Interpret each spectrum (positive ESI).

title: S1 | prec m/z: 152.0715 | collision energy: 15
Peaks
(109.0514,45)
(110.0358,43)
(110.0623,34)
(110.0685,43)
(110.0730,90)
(119.8998,30)
(126.0541,100) C6H8NO2+
(136.0108,22)
(136.0154,44)
(136.0374,34)
Assignment: C8H10NO2+; most likely C8H9NO2 as [M+H]+. No structure assigned. This scan alone may not settle the call. Eluted at 0.9 min.

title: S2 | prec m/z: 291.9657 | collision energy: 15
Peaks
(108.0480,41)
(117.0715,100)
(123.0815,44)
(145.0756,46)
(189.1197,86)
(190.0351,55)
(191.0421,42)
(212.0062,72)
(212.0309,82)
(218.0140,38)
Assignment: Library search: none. No formula scored well. Eluted at 1.4 min.

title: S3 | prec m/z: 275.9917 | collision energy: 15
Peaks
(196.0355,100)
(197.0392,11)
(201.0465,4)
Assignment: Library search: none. No formula scored well. Neutral losses: SO3 to 196.0355. Eluted at 1.6 min.

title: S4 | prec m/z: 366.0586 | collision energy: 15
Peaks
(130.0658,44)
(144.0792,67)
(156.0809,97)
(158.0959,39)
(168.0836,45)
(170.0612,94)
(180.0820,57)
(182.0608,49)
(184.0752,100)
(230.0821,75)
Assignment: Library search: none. Formula candidates: C11H16N3O9S+ 0.09. Small ions: 156.0809 C11H10N+, 130.0658 C9H8N+. Possible markers: 130.0658 (indole methylene). Eluted at 1.7 min.

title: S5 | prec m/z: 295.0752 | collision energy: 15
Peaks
(103.0535,6) C8H7+
(103.0564,17) C5H11S+
(120.0816,100) C8H10N+
(121.0868,10)
(123.0435,4) C7H7O2+
(130.0496,8) C5H8NO3+ (*CC(NC(C)=O)C(=O)O)
(131.0494,4)
(138.0575,5)
(166.0330,9) C8H8NOS+
(186.0912,22) C12H12NO+
Assignment: [M+H-H2O]+ of C13H16N2O5S, probably Acetaminophen mercapturate, CC(=O)Nc1ccc(O)c(SCC(NC(C)=O)C(=O)O)c1. Likely class: Carboxylic acids and derivatives. This ion alone may not settle the call. Eluted at 2.1 min.

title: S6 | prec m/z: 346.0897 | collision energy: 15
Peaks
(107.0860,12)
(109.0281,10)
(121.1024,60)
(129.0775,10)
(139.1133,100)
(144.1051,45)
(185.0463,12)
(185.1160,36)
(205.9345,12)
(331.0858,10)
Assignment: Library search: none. No formula scored well. Small ions: 139.1133 C9H15O+, 121.1024 C9H13+, 107.0860 C8H11+. Eluted at 3.3 min.

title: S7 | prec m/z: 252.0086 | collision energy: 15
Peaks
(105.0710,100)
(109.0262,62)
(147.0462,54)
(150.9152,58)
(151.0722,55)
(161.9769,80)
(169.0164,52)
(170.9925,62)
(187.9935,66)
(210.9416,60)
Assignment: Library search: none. No formula scored well. Neutral losses: CH2O2 + H2O to 187.9935. Eluted at 3.5 min.

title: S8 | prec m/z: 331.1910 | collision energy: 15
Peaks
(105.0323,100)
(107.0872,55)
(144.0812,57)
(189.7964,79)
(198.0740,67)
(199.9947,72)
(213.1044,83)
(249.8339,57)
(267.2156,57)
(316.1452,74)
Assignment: Tentative composition C20H27O4+. Some main peaks are unassigned, so the spectrum may be mixed. Eluted at 4.0 min.

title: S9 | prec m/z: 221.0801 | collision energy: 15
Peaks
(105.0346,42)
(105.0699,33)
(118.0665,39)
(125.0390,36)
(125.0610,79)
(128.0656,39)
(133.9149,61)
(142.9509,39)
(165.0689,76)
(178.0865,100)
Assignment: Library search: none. No formula scored well. Small ions: 125.0610 C7H9O2+, 105.0699 C8H9+. The spectrum may be mixed. Eluted at 4.0 min.

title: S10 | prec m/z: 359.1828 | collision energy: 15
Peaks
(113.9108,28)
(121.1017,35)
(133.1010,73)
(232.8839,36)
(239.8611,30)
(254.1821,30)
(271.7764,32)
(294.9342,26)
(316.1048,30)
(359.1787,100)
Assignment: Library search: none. No formula scored well. Small ions: 121.1017 C9H13+. Eluted at 7.4 min.

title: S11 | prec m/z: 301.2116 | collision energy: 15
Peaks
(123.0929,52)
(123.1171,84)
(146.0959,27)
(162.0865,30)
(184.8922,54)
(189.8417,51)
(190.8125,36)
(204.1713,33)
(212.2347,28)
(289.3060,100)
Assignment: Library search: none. No formula scored well. Small ions: 123.1171 C9H15+, 123.0929 C7H11N2+. The spectrum may be mixed. Eluted at 10.1 min.

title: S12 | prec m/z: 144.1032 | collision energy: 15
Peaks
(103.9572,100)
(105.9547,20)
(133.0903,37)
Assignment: Tentative composition C7H14NO2+. Some main peaks are unassigned, so the spectrum may be mixed. The spectrum may be mixed. Eluted at 12.5 min.

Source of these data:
Instrument: Waters SYNAPT G2-S
